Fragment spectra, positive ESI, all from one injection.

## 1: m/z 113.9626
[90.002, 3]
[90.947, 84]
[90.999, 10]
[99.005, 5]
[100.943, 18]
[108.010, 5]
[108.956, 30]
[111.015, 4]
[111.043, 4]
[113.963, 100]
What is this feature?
Reads as inorganic or metal-containing ion. Estimated probability 0.80. Elutes at 14.8 min.

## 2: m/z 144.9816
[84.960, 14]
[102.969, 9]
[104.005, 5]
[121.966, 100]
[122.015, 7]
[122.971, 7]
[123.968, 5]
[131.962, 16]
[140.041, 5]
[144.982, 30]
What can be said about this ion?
Reads as inorganic or metal-containing ion. A better scan would help confirm this. Estimated probability 0.78. Elutes at 14.8 min.

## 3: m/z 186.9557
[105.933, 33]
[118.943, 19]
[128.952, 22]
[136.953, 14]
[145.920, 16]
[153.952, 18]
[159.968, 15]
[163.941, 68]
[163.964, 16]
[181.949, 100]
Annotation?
Reads as inorganic or metal-containing ion. A better scan would help confirm this. Estimated probability 0.78. Elutes at 14.8 min.

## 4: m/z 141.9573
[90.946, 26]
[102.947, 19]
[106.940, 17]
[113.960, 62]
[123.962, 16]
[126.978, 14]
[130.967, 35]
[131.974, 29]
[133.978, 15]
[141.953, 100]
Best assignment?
Reads as inorganic or metal-containing ion. A better scan would help confirm this. Estimated probability 0.78. Elutes at 14.8 min.

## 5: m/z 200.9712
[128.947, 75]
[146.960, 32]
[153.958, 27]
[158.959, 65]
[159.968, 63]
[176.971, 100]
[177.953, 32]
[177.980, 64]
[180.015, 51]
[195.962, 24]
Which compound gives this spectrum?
Ion formula probably C9H3ClNaO2+. A better scan would help confirm this. Elutes at 14.8 min.

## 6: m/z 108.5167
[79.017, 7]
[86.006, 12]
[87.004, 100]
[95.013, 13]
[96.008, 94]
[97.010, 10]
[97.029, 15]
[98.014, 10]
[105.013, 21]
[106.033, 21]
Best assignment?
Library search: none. Formula: undetermined. Elutes at 14.8 min.

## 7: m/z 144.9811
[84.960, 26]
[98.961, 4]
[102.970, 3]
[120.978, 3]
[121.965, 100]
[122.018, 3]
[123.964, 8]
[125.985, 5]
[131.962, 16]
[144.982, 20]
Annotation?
Reads as inorganic or metal-containing ion. Estimated probability 0.80. Elutes at 14.8 min.

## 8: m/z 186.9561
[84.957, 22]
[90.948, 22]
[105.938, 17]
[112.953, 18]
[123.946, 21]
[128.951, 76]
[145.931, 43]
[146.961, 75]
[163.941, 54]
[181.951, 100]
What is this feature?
Reads as inorganic or metal-containing ion. Estimated probability 0.80. Elutes at 14.8 min.

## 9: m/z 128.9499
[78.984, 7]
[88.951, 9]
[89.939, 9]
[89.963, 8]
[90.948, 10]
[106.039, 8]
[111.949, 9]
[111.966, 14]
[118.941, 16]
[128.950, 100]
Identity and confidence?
Ion formula probably C2H3Cl2O2+. A better scan would help confirm this. Elutes at 14.9 min.

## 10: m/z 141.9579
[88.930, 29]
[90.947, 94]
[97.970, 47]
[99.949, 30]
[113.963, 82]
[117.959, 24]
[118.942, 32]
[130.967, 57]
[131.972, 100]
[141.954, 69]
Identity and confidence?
Reads as inorganic or metal-containing ion. Estimated probability 0.80. Elutes at 14.9 min.

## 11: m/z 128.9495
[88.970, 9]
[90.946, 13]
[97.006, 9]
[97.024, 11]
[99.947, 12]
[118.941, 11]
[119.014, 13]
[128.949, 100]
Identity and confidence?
Ion formula probably C2H3Cl2O2+. A better scan would help confirm this. Elutes at 14.9 min.

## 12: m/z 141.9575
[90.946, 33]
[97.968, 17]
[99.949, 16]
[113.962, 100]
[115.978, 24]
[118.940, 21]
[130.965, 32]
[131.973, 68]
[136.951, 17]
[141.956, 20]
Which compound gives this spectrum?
Reads as inorganic or metal-containing ion. Estimated probability 0.80. Elutes at 14.9 min.

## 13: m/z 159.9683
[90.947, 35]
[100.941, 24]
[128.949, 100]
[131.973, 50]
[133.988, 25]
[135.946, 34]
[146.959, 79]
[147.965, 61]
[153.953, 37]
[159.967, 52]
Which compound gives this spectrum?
Reads as inorganic or metal-containing ion. Estimated probability 0.80. Elutes at 14.9 min.

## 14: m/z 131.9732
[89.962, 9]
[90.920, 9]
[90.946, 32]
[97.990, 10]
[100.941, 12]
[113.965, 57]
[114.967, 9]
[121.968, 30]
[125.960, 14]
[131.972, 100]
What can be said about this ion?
Reads as inorganic or metal-containing ion. Estimated probability 0.80. Elutes at 14.9 min.

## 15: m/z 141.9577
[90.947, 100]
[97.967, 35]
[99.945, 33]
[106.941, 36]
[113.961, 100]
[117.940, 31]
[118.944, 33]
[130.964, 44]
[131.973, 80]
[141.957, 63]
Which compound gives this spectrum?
Reads as inorganic or metal-containing ion. Estimated probability 0.80. Elutes at 14.9 min.

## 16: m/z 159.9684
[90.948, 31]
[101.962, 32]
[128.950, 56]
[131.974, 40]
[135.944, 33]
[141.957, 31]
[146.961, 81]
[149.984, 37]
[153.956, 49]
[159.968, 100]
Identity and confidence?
Reads as inorganic or metal-containing ion. A better scan would help confirm this. Estimated probability 0.78. Elutes at 14.9 min.

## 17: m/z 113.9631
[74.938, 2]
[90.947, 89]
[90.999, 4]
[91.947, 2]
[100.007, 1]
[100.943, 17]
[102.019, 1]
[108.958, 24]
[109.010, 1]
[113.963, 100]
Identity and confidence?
Reads as inorganic or metal-containing ion. Estimated probability 0.80. Elutes at 14.9 min.

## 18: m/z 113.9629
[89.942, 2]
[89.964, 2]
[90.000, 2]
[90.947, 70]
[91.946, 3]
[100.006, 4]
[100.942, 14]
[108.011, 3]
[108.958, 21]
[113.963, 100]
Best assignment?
Reads as inorganic or metal-containing ion. Estimated probability 0.80. Elutes at 14.9 min.

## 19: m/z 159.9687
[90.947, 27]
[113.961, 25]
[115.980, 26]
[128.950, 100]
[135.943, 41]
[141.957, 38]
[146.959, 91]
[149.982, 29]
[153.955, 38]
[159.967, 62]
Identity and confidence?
Reads as inorganic or metal-containing ion. Estimated probability 0.80. Elutes at 14.9 min.

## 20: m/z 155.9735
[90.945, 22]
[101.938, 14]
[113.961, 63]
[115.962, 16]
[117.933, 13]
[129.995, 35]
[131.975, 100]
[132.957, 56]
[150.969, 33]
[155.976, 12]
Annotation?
Reads as inorganic or metal-containing ion. Estimated probability 0.80. Elutes at 14.9 min.

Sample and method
Source: Citrus sinensis
MS platform: maXis 4G
Run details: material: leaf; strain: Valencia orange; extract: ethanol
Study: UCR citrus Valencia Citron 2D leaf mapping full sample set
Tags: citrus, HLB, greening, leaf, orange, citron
